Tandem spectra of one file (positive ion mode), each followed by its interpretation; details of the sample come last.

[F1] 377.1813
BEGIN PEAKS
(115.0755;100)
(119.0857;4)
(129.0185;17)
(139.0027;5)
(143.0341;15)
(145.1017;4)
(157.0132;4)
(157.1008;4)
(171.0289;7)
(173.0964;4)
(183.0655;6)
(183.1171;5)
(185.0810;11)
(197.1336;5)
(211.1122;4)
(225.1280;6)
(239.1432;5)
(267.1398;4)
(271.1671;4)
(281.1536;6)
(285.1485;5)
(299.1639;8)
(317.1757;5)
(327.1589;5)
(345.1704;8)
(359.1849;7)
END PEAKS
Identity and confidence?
[M+H]+ of C17H28O9; a weak lead is CCCCOC(=O)CC(O)(CC(=O)OCCCC)C(=O)OCC(=O)OC or something close to it. Likely class: Carboxylic acids and derivatives. Elutes at 8.6 min.
Peaks: 115.0755 C6H11O2+; 119.0857 C9H11+; 129.0185 C5H5O4+; 143.0341 C6H7O4+; 145.1017 C11H13+; 157.0132 C6H5O5+; 157.1008 C12H13+; 171.0289 C7H7O5+; 173.0964 C12H13O+; 183.0655 C9H11O4+ loss of C8H18O5; 183.1171 C14H15+ loss of C3H14O9; 185.0810 C9H13O4+ loss of C8H16O5; 197.1336 C15H17+ loss of C2H12O9; 211.1122 C15H15O+ loss of C2H14O8; 225.1280 C16H17O+ loss of CH12O8

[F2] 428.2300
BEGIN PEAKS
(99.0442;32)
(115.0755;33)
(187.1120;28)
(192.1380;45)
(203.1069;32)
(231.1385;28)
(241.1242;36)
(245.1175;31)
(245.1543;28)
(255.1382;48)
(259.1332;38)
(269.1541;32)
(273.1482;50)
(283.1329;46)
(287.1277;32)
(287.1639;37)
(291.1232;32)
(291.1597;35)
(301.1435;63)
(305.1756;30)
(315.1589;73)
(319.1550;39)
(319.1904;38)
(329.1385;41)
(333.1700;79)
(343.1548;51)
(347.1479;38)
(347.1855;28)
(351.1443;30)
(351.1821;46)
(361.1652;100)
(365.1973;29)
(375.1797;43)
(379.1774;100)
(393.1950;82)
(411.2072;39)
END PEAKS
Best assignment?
The ion is C21H34NO8+. Elutes at 7.8 min.
Peaks: 99.0442 C5H7O2+; 115.0755 C6H11O2+; 187.1120 C13H15O+; 192.1380 C12H18NO+; 203.1069 C13H15O2+; 231.1385 C15H19O2+ loss of C6H15NO6; 245.1543 C16H21O2+ loss of C5H13NO6; 269.1541 C18H21O2+ loss of C3H13NO6; 283.1329 C18H19O3+ loss of C3H15NO5; 287.1639 C18H23O3+ loss of C3H11NO5; 291.1597 C17H23O4+ loss of C4H11NO4; 301.1435 C18H21O4+ loss of C3H13NO4; 305.1756 C18H25O4+ loss of C3H9NO4; 315.1589 C19H23O4+ loss of C2H11NO4; 319.1550 C18H23O5+ loss of C3H11NO3; 319.1904 C19H27O4+ loss of C2H7NO4; 329.1385 C19H21O5+ loss of C2H13NO3; 333.1700 C19H25O5+ loss of C2H9NO3; 343.1548 C20H23O5+ loss of CH11NO3; 347.1855 C20H27O5+ loss of CH7NO3; 351.1443 C18H23O7+ loss of C3H11NO; 361.1652 C20H25O6+ loss of CH9NO2; 365.1973 C20H29O6+ loss of CH5NO2; 375.1797 C21H27O6+ loss of 2 H2O + NH3

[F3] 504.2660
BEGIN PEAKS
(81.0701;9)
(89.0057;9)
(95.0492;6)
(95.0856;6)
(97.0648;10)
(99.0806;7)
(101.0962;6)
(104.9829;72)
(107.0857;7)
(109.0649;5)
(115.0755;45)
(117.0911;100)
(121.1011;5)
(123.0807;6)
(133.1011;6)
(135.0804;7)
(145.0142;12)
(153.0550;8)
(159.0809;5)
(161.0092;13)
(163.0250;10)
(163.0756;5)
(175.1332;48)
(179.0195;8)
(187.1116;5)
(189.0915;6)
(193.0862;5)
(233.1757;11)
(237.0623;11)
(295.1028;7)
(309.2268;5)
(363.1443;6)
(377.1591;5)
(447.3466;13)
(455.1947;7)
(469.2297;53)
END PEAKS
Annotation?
Tentative composition C21H46NO8S2+. Elutes at 8.1 min.
Peaks: 81.0701 C6H9+; 89.0057 C3H5OS+; 95.0492 C6H7O+; 95.0856 C7H11+; 97.0648 C6H9O+; 99.0806 C6H11O+; 101.0962 C6H13O+; 107.0857 C8H11+; 109.0649 C7H9O+; 115.0755 C6H11O2+; 117.0911 C6H13O2+; 121.1011 C9H13+; 123.0807 C8H11O+; 133.1011 C10H13+; 135.0804 C9H11O+; 153.0550 C8H9O3+; 159.0809 C11H11O+; 163.0250 C6H11OS2+; 163.0756 C10H11O2+; 175.1332 C9H19O3+; 187.1116 C13H15O+; 189.0915 C12H13O2+; 193.0862 C11H13O3+; 233.1757 C12H25O4+; 237.0623 C9H17O3S2+; 309.2268 C15H33O6+ loss of C6H13NO2S2; 469.2297 C21H41O7S2+ loss of H2O + NH3

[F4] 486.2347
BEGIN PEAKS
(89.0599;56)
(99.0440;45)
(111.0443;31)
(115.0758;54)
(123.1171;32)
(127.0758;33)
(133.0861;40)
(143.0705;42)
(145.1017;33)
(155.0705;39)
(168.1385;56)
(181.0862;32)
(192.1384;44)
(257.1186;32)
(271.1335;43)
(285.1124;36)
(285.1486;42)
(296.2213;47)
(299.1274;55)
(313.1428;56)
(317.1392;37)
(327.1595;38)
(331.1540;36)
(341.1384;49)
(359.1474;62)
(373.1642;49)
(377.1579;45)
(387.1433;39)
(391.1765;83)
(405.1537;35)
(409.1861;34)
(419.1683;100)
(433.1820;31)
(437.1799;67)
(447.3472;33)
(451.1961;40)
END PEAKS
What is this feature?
Tentative composition C23H36NO10+. Elutes at 7.8 min.
Peaks: 89.0599 C4H9O2+; 99.0440 C5H7O2+; 111.0443 C6H7O2+; 115.0758 C6H11O2+; 123.1171 C9H15+; 127.0758 C7H11O2+; 133.0861 C6H13O3+; 143.0705 C7H11O3+; 145.1017 C11H13+; 155.0705 C8H11O3+; 168.1385 C10H18NO+; 181.0862 C10H13O3+; 192.1384 C12H18NO+; 327.1595 C20H23O4+ loss of C3H13NO6; 341.1384 C20H21O5+ loss of C3H15NO5; 373.1642 C21H25O6+ loss of C2H11NO4; 387.1433 C21H23O7+ loss of C2H13NO3; 391.1765 C21H27O7+ loss of C2H9NO3; 405.1537 C21H25O8+ loss of C2H11NO2; 409.1861 C21H29O8+ loss of C2H7NO2; 437.1799 C22H29O9+ loss of CH7NO; 451.1961 C23H31O9+ loss of H2O + NH3

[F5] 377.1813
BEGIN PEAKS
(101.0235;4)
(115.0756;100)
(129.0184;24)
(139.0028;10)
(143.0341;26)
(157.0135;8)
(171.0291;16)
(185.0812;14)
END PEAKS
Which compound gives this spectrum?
[M+H]+ of C17H28O9; a weak lead is CCCCOC(=O)CC(O)(CC(=O)OCCCC)C(=O)OCC(=O)OC or something close to it. Likely class: Carboxylic acids and derivatives. Elutes at 8.4 min.
Peaks: 101.0235 C4H5O3+; 115.0756 C6H11O2+; 129.0184 C5H5O4+; 143.0341 C6H7O4+; 157.0135 C6H5O5+; 171.0291 C7H7O5+; 185.0812 C9H13O4+ loss of C8H16O5

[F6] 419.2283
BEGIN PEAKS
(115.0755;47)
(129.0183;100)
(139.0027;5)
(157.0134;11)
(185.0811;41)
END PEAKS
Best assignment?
[M+H]+ of C20H34O9; a weak lead is CCCCOC(=O)COC(=O)CC(O)(CC(=O)OCCCC)C(=O)OCCCC or something close to it. Likely class: Carboxylic acids and derivatives. Elutes at 9.9 min.
Peaks: 115.0755 C6H11O2+; 129.0183 C5H5O4+; 157.0134 C6H5O5+; 185.0811 C9H13O4+

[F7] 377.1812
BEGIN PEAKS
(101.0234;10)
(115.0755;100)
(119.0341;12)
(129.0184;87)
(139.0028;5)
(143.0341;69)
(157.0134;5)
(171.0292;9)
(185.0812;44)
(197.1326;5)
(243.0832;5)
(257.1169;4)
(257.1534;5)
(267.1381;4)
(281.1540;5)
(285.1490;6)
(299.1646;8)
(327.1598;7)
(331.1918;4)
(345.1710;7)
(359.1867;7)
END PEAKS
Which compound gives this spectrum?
[M+H]+ of C17H28O9; a weak lead is CCCCOC(=O)CC(O)(CC(=O)OCCCC)C(=O)OCC(=O)OC or something close to it. Likely class: Carboxylic acids and derivatives. Elutes at 8.3 min.
Peaks: 101.0234 C4H5O3+; 115.0755 C6H11O2+; 119.0341 C4H7O4+; 129.0184 C5H5O4+; 143.0341 C6H7O4+; 157.0134 C6H5O5+; 171.0292 C7H7O5+; 185.0812 C9H13O4+ loss of C8H16O5; 197.1326 C15H17+ loss of C2H12O9; 257.1169 C16H17O3+ loss of CH12O6

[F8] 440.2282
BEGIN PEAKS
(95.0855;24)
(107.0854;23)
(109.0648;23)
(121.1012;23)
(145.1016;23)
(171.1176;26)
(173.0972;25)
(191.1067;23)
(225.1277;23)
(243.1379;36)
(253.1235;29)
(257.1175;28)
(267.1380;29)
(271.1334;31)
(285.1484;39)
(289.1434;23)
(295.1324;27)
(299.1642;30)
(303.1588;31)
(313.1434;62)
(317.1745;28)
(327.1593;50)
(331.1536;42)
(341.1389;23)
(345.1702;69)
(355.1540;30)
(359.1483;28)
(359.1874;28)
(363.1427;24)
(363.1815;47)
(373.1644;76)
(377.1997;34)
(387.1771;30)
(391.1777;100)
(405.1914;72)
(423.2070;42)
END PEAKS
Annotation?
Ion C22H34NO8+, likely [M+NH4]+ of C22H30O8; structure open. Elutes at 8.1 min.
Peaks: 95.0855 C7H11+; 107.0854 C8H11+; 109.0648 C7H9O+; 121.1012 C9H13+; 145.1016 C11H13+; 171.1176 C13H15+; 173.0972 C12H13O+; 191.1067 C12H15O2+; 225.1277 C16H17O+; 243.1379 C16H19O2+ loss of C6H15NO6; 289.1434 C17H21O4+ loss of C5H13NO4; 295.1324 C19H19O3+ loss of C3H15NO5; 299.1642 C19H23O3+ loss of C3H11NO5; 303.1588 C18H23O4+ loss of C4H11NO4; 313.1434 C19H21O4+ loss of C3H13NO4; 317.1745 C19H25O4+ loss of C3H9NO4; 327.1593 C20H23O4+ loss of C2H11NO4; 331.1536 C19H23O5+ loss of C3H11NO3; 341.1389 C20H21O5+ loss of C2H13NO3; 345.1702 C20H25O5+ loss of C2H9NO3; 355.1540 C21H23O5+ loss of CH11NO3; 359.1483 C20H23O6+ loss of C2H11NO2; 363.1815 C20H27O6+ loss of C2H7NO2; 373.1644 C21H25O6+ loss of CH9NO2; 405.1914 C22H29O7+ loss of H2O + NH3

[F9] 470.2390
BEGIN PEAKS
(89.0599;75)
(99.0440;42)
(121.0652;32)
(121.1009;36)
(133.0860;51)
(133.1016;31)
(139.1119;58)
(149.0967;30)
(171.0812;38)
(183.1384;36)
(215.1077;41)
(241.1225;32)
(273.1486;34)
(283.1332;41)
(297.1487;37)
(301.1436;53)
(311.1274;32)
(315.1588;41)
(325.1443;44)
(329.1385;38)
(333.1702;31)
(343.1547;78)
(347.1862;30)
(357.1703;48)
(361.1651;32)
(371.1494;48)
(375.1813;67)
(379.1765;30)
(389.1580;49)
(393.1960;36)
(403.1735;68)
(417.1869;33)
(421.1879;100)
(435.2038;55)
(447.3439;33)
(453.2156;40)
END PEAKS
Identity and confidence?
Ion C23H36NO9+, likely [M+NH4]+ of C23H32O9; structure open. Elutes at 8.3 min.
Peaks: 89.0599 C4H9O2+; 99.0440 C5H7O2+; 121.0652 C8H9O+; 121.1009 C9H13+; 133.0860 C6H13O3+; 133.1016 C10H13+; 139.1119 C9H15O+; 149.0967 C10H13O+; 171.0812 C12H11O+; 183.1384 C11H19O2+; 215.1077 C14H15O2+; 241.1225 C16H17O2+; 273.1486 C17H21O3+ loss of C6H15NO6; 325.1443 C20H21O4+ loss of C3H15NO5; 333.1702 C19H25O5+ loss of C4H11NO4; 343.1547 C20H23O5+ loss of C3H13NO4; 347.1862 C20H27O5+ loss of C3H9NO4; 357.1703 C21H25O5+ loss of C2H11NO4; 361.1651 C20H25O6+ loss of C3H11NO3; 371.1494 C21H23O6+ loss of C2H13NO3; 375.1813 C21H27O6+ loss of C2H9NO3; 379.1765 C20H27O7+ loss of C3H9NO2

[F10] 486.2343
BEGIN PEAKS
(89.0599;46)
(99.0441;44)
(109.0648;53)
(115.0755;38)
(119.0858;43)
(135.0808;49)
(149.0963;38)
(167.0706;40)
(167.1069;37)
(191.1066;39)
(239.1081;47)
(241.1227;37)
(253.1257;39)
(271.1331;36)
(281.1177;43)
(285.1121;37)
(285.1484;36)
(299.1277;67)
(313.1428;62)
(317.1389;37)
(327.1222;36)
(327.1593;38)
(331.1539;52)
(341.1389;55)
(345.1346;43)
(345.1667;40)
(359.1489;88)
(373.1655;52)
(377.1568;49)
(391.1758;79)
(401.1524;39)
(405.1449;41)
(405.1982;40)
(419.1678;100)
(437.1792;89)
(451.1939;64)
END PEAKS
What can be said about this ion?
Ion C23H36NO10+, likely [M+NH4]+ of C23H32O10; structure open. Elutes at 7.9 min.
Peaks: 89.0599 C4H9O2+; 99.0441 C5H7O2+; 109.0648 C7H9O+; 115.0755 C6H11O2+; 119.0858 C9H11+; 135.0808 C9H11O+; 149.0963 C10H13O+; 167.0706 C9H11O3+; 167.1069 C10H15O2+; 191.1066 C12H15O2+; 241.1227 C16H17O2+; 327.1593 C20H23O4+ loss of C3H13NO6; 341.1389 C20H21O5+ loss of C3H15NO5; 359.1489 C20H23O6+ loss of C3H13NO4; 373.1655 C21H25O6+ loss of C2H11NO4; 391.1758 C21H27O7+ loss of C2H9NO3

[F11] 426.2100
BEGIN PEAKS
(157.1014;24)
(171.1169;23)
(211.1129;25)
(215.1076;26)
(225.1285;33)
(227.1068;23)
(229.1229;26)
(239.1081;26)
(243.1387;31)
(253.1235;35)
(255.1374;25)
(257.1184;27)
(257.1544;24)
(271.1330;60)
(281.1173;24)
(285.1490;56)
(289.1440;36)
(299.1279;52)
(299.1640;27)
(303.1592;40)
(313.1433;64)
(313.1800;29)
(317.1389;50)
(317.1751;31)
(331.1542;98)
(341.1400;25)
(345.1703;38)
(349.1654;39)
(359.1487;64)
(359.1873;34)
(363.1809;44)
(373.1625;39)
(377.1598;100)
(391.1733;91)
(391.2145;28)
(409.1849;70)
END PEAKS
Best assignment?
Tentative composition C19H33NNaO8+. This ion alone may not settle the call. Elutes at 7.8 min.
Peaks: 157.1014 C12H13+; 171.1169 C13H15+; 211.1129 C15H15O+; 215.1076 C14H15O2+; 225.1285 C16H17O+; 227.1068 C15H15O2+ loss of C4H18NNaO6; 229.1229 C15H17O2+ loss of C4H16NNaO6; 243.1387 C16H19O2+ loss of C3H14NNaO6; 253.1235 C17H17O2+ loss of C2H16NNaO6; 255.1374 C17H19O2+ loss of C2H14NNaO6; 257.1184 C16H17O3+ loss of C3H16NNaO5; 257.1544 C17H21O2+ loss of C2H12NNaO6; 271.1330 C17H19O3+ loss of C2H14NNaO5; 285.1490 C18H21O3+ loss of CH12NNaO5; 289.1440 C17H21O4+ loss of C2H12NNaO4; 299.1279 C18H19O4+ loss of CH14NNaO4; 303.1592 C18H23O4+ loss of CH10NNaO4; 317.1389 C18H21O5+ loss of CH12NNaO3; 331.1542 C19H23O5+ loss of H10NNaO3; 349.1654 C19H25O6+ loss of H8NNaO2; 409.1849 C19H30NaO8+ loss of NH3

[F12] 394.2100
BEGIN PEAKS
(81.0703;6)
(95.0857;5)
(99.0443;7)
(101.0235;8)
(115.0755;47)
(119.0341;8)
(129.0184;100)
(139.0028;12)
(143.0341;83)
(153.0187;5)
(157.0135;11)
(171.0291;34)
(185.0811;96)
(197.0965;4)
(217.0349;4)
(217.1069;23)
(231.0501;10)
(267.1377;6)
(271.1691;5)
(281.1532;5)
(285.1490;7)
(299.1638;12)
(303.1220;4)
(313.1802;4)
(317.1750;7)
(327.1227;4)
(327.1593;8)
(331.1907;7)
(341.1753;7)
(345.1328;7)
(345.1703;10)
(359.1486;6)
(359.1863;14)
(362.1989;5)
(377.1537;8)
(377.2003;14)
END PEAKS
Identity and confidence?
By mass alone: 171.0291 C7H7O5+, 157.0135 C6H5O5+, 143.0341 C6H7O4+, 129.0184 C5H5O4+, 119.0341 C4H7O4+, 115.0755 C6H11O2+, 101.0235 C4H5O3+, 99.0443 C5H7O2+, 81.0703 C6H9+. Elutes at 8.2 min.

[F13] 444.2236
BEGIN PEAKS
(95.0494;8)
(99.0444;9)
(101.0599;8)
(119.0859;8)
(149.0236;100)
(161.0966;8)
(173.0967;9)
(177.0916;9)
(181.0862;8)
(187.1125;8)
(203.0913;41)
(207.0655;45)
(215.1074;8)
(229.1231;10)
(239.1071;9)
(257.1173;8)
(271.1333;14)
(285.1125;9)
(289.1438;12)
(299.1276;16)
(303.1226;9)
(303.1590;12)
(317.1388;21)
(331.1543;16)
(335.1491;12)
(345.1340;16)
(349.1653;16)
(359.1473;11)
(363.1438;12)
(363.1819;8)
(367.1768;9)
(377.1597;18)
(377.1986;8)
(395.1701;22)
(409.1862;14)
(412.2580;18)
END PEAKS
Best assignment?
Ion C21H34NO9+, likely [M+NH4]+ of C21H30O9; structure open. Elutes at 7.8 min.
Peaks: 95.0494 C6H7O+; 99.0444 C5H7O2+; 101.0599 C5H9O2+; 119.0859 C9H11+; 149.0236 C8H5O3+; 161.0966 C11H13O+; 173.0967 C12H13O+; 177.0916 C11H13O2+; 181.0862 C10H13O3+; 187.1125 C13H15O+; 203.0913 C9H15O5+; 207.0655 C11H11O4+; 215.1074 C14H15O2+; 229.1231 C15H17O2+; 239.1071 C16H15O2+; 299.1276 C18H19O4+ loss of C3H15NO5; 303.1590 C18H23O4+ loss of C3H11NO5; 317.1388 C18H21O5+ loss of C3H13NO4; 331.1543 C19H23O5+ loss of C2H11NO4; 335.1491 C18H23O6+ loss of C3H11NO3; 345.1340 C19H21O6+ loss of C2H13NO3; 349.1653 C19H25O6+ loss of C2H9NO3; 363.1438 C19H23O7+ loss of C2H11NO2; 363.1819 C20H27O6+ loss of CH7NO3; 367.1768 C19H27O7+ loss of C2H7NO2; 377.1597 C20H25O7+ loss of CH9NO2; 395.1701 C20H27O8+ loss of CH7NO; 409.1862 C21H29O8+ loss of H2O + NH3

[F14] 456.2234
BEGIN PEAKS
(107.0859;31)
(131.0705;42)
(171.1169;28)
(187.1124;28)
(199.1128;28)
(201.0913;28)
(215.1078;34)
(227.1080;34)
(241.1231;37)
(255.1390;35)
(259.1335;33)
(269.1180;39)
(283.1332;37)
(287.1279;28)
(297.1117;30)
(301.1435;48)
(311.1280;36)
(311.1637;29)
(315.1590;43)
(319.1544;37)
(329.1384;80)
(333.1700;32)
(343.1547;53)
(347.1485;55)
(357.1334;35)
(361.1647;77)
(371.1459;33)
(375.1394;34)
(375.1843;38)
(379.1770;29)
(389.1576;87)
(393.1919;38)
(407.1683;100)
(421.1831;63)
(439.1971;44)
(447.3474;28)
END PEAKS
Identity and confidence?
Ion C22H34NO9+, likely [M+NH4]+ of C22H30O9; structure open. Elutes at 7.8 min.
Peaks: 107.0859 C8H11+; 131.0705 C6H11O3+; 171.1169 C13H15+; 187.1124 C13H15O+; 199.1128 C14H15O+; 201.0913 C13H13O2+; 215.1078 C14H15O2+; 241.1231 C16H17O2+; 259.1335 C16H19O3+ loss of C6H15NO6; 311.1280 C19H19O4+ loss of C3H15NO5; 311.1637 C20H23O3+ loss of C2H11NO6; 315.1590 C19H23O4+ loss of C3H11NO5; 319.1544 C18H23O5+ loss of C4H11NO4; 329.1384 C19H21O5+ loss of C3H13NO4; 333.1700 C19H25O5+ loss of C3H9NO4; 343.1547 C20H23O5+ loss of C2H11NO4; 347.1485 C19H23O6+ loss of C3H11NO3; 357.1334 C20H21O6+ loss of C2H13NO3; 361.1647 C20H25O6+ loss of C2H9NO3; 393.1919 C21H29O7+ loss of CH5NO2; 439.1971 C22H31O9+ loss of NH3

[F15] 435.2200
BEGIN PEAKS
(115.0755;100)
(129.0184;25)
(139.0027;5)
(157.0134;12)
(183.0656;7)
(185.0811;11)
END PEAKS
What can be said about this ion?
By mass alone: 157.0134 C6H5O5+, 129.0184 C5H5O4+, 115.0755 C6H11O2+. Formula candidates: C24H35O5S+ (83% of fragment height). Elutes at 8.0 min.

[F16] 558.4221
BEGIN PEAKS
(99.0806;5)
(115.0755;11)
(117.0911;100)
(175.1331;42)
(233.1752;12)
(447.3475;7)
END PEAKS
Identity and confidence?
Tentatively PPG (9), CC(O)COC(C)COC(C)COC(C)COC(C)COC(C)COC(C)COC(C)COC(C)CO (C27H56O10, [M+NH4]+). Likely class: Organooxygen compounds. Elutes at 8.4 min.
Structure candidates for C27H56O10 [M+NH4]+, most likely first: PPG (9), CC(O)COC(C)COC(C)COC(C)COC(C)COC(C)COC(C)COC(C)COC(C)CO (0.67); other (0.33)
Peaks: 99.0806 C6H11O+; 115.0755 C6H11O2+; 117.0911 C6H13O2+; 175.1331 C9H19O3+; 233.1752 C12H25O4+

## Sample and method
Source given for the study: environmental samples
MS platform: Q Exactive
Setting: coral reef, Moorea
Extract: solid-phase extraction (PPL)
Material: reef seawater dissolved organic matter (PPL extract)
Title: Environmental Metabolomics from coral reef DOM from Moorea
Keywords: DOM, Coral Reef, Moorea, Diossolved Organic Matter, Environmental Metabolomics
